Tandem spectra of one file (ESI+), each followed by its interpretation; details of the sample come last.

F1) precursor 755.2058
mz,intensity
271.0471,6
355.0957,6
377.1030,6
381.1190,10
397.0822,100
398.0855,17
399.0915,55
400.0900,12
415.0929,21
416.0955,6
Tentative formulas, best first: C33H39O20+ (score 0.53, explains 100%). If right, neutral C33H38O20, [M+H]+. If C33H39O20+: fragment formulas: 415.0929 C10H23O17+, 399.0915 C17H19O11+, 397.0822 C10H21O16+, 381.1190 C18H21O9+, 377.1030 C22H17O6+, 355.0957 C23H15O4+, 271.0471 C11H11O8+. Eluted at 143 s.

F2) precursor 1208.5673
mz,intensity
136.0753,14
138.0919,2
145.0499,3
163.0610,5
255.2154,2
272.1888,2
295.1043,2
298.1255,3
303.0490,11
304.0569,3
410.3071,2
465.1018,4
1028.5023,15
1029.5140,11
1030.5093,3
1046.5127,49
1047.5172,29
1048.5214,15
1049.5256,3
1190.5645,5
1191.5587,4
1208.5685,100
Neutral losses: C6H10O5 to 1046.5127, C6H12O6 to 1028.5023. Eluted at 222 s.

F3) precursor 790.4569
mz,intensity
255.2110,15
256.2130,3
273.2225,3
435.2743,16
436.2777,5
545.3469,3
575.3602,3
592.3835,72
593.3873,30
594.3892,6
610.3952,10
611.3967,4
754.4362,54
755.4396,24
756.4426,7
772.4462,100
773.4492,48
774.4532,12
Neutral losses: H2O to 772.4462, 2 H2O to 754.4362, C6H12O6 to 610.3952. Eluted at 228 s.

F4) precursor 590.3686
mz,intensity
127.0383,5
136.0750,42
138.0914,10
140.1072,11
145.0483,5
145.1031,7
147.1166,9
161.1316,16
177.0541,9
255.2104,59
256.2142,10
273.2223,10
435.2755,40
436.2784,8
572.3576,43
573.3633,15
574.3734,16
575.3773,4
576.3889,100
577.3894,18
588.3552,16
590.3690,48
Neutral losses: H2O to 572.3576. Low-mass fragments fit 147.1166 C11H15+. Eluted at 249 s.

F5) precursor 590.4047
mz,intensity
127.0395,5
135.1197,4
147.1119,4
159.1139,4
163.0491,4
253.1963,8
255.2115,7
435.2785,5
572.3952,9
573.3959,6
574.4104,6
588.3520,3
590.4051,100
C34H56NO7+; most likely C34H55NO7 as [M+H]+. No structure assigned. Eluted at 280 s.
Assigned peaks: 590.4051 C34H56NO7+ precursor; 572.3952 C34H54NO6+ (loss of H2O); 435.2785 C25H39O6+ (loss of C9H17NO); 255.2115 C19H27+; 253.1963 C19H25+; 127.0395 C6H7O3+

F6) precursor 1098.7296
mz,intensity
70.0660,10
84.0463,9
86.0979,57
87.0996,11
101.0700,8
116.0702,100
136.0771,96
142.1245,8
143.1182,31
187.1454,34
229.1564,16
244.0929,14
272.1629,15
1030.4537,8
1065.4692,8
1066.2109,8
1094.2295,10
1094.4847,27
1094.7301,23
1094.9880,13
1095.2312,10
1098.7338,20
Low-mass fragments fit 136.0771 C8H10NO+, 116.0702 C5H10NO2+, 70.0660 C4H8N+. Often a marker: 136.0771 (tyrosine immonium); isomers are possible. Eluted at 319 s.

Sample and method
Source given for the study: food metagenome
Mass spectrometer: maXis
Extract: ethanol
Method: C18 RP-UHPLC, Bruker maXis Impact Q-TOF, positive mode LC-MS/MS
Material: food and beverage
Title: Global Foodomics dataset 3500
